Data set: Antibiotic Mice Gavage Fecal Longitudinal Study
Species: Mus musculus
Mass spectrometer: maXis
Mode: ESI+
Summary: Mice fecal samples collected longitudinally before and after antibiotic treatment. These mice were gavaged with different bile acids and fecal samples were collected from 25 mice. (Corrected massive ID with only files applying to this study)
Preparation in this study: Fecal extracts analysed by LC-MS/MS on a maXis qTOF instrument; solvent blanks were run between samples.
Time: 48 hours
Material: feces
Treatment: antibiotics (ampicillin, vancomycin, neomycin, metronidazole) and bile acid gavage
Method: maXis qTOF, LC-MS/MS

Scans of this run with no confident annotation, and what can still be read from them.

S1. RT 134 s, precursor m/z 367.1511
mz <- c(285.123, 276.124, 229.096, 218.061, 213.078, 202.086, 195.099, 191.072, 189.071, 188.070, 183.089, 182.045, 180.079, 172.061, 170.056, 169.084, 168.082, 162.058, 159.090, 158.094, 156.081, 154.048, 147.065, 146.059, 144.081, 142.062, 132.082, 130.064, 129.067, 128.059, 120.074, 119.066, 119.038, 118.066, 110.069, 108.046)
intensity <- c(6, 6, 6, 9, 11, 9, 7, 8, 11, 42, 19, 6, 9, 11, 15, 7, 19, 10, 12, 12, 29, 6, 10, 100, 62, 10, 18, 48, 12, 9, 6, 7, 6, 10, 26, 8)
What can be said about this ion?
[M+H]+ of C17H22N2O7; probably 1-beta-D-Glucopyranosyl-L-tryptophan, NC(Cc1cn(C2OC(CO)C(O)C(O)C2O)c2ccccc12)C(=O)O or a near isomer.
Possible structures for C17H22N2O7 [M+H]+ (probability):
  1-beta-D-Glucopyranosyl-L-tryptophan, NC(Cc1cn(C2OC(CO)C(O)C(O)C2O)c2ccccc12)C(=O)O, p=33%
  Tryptophan 2-C-mannoside, NC(Cc1c(C2OC(CO)C(O)C(O)C2O)[nH]c2ccccc12)C(=O)O, p=25%
  NC(Cc1c[nH]c2ccccc12)C(=O)OC1C(O)OC(CO)C(O)C1O, p=5%
  O=C(O)C(Cc1c[nH]c2ccccc12)NC1OC(CO)C(O)C(O)C1O, p=3%
  something else, p=34%

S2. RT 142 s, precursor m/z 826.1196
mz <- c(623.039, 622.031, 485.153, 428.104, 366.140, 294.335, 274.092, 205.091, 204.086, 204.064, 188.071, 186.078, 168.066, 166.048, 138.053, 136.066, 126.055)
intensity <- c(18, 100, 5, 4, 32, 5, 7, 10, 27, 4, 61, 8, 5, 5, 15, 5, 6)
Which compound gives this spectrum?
Precursor loses C8H13NO5 to 623.039. Small ions: 168.066 C8H10NO3+, 126.055 C6H8NO2+.

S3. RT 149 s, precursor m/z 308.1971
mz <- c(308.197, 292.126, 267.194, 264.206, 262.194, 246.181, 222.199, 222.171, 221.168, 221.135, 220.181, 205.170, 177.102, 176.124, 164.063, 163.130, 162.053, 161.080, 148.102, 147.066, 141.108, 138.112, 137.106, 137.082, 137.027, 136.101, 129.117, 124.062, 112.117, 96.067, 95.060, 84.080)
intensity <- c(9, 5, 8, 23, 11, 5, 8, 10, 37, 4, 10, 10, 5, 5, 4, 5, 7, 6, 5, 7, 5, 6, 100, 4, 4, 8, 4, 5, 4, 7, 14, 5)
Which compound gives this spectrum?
The ion is C16H26N3O3+. A better scan would help confirm this.

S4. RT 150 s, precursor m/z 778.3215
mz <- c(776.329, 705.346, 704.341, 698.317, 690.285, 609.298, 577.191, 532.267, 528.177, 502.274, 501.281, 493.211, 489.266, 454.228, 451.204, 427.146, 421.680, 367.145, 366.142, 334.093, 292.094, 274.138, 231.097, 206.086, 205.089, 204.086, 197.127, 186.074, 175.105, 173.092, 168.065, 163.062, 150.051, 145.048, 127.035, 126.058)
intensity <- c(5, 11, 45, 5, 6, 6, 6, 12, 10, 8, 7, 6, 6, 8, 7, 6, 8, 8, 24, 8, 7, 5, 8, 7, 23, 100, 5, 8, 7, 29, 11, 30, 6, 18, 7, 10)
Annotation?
Small ions: 173.092 C7H13N2O3+, 168.065 C8H10NO3+.

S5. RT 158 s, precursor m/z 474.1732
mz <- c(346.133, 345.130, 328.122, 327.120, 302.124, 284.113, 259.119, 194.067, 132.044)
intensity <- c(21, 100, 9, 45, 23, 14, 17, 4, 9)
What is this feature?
[M+H]+ of C20H23N7O7, probably Folinic acid, Nc1nc(=O)c2c([nH]1)NCC(CNc1ccc(C(=O)NC(CCC(=O)O)C(=O)O)cc1)N2C=O.
Possible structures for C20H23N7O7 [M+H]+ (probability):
  Folinic acid, Nc1nc(=O)c2c([nH]1)NCC(CNc1ccc(C(=O)NC(CCC(=O)O)C(=O)O)cc1)N2C=O, p=75%
  CN1C(=O)c2nc(N)nc(=O)n2CC1CNc1ccc(C(=O)NC(CCC(=O)O)C(=O)O)cc1, p=5%
  10-Formyltetrahydrofolate, Nc1nc2c(c(=O)[nH]1)NC(CN(C=O)c1ccc(C(=O)NC(CCC(=O)O)C(=O)O)cc1)CN2, p=3%
  something else, p=17%

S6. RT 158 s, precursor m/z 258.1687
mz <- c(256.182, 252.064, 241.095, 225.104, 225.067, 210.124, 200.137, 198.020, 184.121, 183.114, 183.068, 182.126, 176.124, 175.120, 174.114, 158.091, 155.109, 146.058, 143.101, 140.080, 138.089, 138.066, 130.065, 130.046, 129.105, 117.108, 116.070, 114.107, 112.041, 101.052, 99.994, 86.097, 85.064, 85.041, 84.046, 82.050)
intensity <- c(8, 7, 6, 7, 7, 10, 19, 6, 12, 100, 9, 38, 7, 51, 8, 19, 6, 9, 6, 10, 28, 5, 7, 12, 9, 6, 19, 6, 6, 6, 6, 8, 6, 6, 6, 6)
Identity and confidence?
Tentative composition C13H24NO4+. This spectrum alone may not be enough to confirm it. Much of the strong signal is not assigned to this ion.

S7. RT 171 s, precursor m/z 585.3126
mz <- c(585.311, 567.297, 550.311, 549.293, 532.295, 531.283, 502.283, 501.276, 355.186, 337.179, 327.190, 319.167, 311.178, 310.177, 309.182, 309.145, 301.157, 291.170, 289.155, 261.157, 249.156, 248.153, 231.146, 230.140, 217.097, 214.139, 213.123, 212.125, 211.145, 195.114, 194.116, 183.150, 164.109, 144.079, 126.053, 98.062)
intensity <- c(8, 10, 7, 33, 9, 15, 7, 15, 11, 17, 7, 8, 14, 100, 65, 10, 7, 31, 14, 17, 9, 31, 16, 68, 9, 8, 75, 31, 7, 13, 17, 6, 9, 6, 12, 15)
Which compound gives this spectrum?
Likely formula C27H44N4O10 ([M+H]+, ion C27H45N4O10+).
Possible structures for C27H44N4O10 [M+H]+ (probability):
  CC(C)CC(NCC(=O)C(O)C(O)C(O)CO)C(=O)N1CCCC1C(=O)N1CCCC1C(=O)N1CCCC1C(=O)O (in silico), p=11%
  CCC(C)C(NCC(=O)C(O)C(O)C(O)CO)C(=O)N1CCCC1C(=O)N1CCCC1C(=O)N1CCCC1C(=O)O (in silico), p=3%
  something else, p=86%

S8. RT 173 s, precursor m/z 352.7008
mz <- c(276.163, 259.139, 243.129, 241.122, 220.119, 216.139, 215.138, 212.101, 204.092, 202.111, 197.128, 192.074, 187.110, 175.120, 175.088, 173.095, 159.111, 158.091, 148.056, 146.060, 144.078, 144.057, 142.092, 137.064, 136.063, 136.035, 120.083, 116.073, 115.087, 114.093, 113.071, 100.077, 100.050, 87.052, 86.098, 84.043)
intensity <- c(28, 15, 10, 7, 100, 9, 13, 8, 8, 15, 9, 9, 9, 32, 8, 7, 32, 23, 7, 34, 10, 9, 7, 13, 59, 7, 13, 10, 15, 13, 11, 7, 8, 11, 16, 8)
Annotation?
Small ions: 115.087 C5H11N2O+, 113.071 C5H9N2O+.

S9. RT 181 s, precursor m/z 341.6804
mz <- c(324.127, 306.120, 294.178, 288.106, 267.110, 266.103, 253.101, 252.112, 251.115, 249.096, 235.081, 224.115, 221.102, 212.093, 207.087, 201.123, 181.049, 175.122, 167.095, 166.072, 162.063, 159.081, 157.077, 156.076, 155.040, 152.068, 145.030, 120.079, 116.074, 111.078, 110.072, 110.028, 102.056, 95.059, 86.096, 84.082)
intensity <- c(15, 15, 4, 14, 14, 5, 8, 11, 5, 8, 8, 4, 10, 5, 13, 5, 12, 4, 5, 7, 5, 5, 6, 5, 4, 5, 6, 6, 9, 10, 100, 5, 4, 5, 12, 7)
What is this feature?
Small ions: 86.096 C5H12N+.

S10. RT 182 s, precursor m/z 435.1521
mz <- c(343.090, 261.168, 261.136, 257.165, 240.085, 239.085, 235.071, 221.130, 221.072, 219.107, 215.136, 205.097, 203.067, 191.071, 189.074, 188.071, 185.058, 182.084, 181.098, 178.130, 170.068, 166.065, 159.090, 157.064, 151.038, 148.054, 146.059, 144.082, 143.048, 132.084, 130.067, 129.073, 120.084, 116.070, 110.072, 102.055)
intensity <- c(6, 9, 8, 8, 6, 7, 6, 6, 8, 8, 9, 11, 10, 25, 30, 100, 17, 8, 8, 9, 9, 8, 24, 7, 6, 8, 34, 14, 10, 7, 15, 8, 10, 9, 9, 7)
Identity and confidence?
Small ions: 116.070 C5H10NO2+, 102.055 C4H8NO2+.

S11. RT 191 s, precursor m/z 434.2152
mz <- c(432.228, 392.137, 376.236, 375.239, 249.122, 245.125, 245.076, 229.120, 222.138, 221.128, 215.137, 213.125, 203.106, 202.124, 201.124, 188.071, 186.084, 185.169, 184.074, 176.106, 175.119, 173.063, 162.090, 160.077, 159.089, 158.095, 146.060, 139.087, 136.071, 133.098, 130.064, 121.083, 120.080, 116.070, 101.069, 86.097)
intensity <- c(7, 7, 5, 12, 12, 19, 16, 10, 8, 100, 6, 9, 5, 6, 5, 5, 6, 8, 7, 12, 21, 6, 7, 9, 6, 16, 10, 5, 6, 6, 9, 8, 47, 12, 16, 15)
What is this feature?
Small ions: 139.087 C7H11N2O+, 133.098 C5H13N2O2+, 120.080 C8H10N+.

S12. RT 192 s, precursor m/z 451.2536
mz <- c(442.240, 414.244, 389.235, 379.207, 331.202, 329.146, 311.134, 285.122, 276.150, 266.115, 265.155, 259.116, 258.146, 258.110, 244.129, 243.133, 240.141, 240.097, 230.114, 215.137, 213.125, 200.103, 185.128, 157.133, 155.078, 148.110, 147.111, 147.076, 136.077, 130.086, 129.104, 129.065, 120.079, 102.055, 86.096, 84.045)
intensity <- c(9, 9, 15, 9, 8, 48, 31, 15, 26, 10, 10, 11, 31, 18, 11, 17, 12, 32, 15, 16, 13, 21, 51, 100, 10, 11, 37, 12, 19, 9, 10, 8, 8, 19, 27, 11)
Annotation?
Small ions: 102.055 C4H8NO2+, 86.096 C5H12N+, 84.045 C4H6NO+.

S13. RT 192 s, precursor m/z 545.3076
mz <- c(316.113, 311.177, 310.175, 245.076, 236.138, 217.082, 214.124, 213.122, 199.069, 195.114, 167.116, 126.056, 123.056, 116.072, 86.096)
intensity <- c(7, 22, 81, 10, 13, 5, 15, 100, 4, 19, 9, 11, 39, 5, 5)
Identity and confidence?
Likely formula C27H40N6O6 ([M+H]+, ion C27H41N6O6+).

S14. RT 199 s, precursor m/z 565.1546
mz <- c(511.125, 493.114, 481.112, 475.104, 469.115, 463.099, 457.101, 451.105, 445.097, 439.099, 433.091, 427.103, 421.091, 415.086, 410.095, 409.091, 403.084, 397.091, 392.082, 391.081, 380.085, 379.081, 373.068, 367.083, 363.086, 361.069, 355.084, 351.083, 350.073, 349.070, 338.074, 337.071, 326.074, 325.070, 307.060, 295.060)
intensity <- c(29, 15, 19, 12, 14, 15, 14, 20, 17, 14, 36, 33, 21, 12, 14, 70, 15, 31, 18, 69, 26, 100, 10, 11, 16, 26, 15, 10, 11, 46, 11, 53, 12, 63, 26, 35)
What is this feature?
The ion is C26H29O14+.

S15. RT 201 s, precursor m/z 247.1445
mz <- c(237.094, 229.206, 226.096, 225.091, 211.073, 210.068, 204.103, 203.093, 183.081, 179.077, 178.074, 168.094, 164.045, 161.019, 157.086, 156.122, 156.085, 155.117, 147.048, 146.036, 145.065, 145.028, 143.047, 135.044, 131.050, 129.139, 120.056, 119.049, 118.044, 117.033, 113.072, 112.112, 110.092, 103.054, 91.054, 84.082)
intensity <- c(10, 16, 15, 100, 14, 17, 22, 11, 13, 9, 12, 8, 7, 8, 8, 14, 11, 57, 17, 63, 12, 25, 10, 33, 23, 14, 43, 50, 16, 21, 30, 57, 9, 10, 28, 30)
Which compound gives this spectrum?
Small ions: 112.112 C7H14N+, 103.054 C8H7+, 91.054 C7H7+.

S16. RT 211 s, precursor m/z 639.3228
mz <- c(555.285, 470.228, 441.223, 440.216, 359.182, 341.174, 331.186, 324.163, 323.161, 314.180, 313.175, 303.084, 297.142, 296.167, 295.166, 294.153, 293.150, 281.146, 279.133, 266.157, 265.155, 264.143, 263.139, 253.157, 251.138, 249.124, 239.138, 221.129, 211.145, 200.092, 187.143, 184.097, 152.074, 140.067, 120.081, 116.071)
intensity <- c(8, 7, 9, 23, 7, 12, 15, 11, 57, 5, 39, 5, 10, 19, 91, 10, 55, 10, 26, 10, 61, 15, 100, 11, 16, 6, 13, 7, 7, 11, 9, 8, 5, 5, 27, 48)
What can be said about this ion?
Tentative composition C30H47N4O11+.
Possible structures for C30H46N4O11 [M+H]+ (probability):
  CC(C)CC(NC(=O)C(NCC(=O)C(O)C(O)C(O)CO)C(C)O)C(=O)NC(Cc1ccccc1)C(=O)N1CCCC1C(=O)O (in silico), p=14%
  something else, p=86%
